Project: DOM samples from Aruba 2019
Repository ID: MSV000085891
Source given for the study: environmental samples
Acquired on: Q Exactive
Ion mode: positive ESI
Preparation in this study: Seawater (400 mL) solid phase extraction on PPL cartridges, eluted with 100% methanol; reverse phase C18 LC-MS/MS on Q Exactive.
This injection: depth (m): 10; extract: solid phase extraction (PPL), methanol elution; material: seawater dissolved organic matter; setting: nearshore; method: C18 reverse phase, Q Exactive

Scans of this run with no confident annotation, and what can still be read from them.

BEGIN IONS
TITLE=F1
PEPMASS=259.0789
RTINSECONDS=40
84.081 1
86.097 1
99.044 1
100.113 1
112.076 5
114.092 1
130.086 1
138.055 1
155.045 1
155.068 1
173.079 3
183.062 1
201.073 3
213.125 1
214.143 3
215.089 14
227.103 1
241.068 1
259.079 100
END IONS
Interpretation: Precursor loses CO2 to 215.089, C3H2O3 to 173.079. By mass alone: 155.045 C6H7N2O3+, 138.055 C7H8NO2+, 112.076 C6H10NO+, 84.081 C5H10N+. Formula candidates: C7H11N6O5+ 0.09.

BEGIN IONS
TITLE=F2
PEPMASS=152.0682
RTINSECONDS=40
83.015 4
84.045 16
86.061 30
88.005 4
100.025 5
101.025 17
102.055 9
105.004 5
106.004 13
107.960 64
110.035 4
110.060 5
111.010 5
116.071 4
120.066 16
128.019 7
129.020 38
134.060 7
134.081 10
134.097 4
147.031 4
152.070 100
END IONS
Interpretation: By mass alone: 116.071 C5H10NO2+, 110.060 C6H8NO+, 110.035 C4H4N3O+, 102.055 C4H8NO2+, 86.061 C4H8NO+, 84.045 C4H6NO+.

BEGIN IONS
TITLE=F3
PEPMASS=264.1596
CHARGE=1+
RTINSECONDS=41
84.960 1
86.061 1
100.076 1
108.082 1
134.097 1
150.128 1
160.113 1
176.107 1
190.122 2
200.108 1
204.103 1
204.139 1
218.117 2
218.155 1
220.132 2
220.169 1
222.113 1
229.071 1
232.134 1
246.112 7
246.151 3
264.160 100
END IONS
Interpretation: The ion is C15H22NO3+. (p = 0.95).
Peak formulas, by exact mass: 264.160 C15H22NO3+ (precursor); 232.134 C14H18NO2+ (loss of CH4O); 222.113 C12H16NO3+ (loss of C3H6); 220.169 C14H22NO+ (loss of CO2); 218.155 C14H20NO+ (loss of CH2O2); 204.139 C13H18NO+ (loss of C2H4O2); 204.103 C12H14NO2+ (loss of C3H8O); 200.108 C13H14NO+ (loss of C2H8O2); 190.122 C12H16NO+ (loss of C3H6O2); 176.107 C11H14NO+ (loss of C4H8O2); 160.113 C11H14N+; 150.128 C10H16N+; 134.097 C9H12N+; 108.082 C7H10N+; 100.076 C5H10NO+; 86.061 C4H8NO+
